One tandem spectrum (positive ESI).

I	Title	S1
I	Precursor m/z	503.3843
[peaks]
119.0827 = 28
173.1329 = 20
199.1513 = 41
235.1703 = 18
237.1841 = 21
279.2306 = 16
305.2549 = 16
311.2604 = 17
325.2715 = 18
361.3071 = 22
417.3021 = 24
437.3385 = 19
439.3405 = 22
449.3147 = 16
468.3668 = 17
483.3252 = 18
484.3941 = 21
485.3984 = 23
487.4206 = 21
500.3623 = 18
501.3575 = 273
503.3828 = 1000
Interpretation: Small ions: 173.1329 C13H17+. Observed at 10.9 min.

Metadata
Organism: Mus musculus
Mass spectrometer: maXis
Study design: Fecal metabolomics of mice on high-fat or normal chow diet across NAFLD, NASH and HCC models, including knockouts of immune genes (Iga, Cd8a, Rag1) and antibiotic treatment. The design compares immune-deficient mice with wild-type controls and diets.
Treatment: high-fat diet
Antibiotics: none
Strain: C57Bl/6
Genotype: Iga knockout
Material: feces
Method: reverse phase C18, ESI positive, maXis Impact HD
Time: 11 months
Health: obese no IgA
Extract: ethanol-water (9:1)
Data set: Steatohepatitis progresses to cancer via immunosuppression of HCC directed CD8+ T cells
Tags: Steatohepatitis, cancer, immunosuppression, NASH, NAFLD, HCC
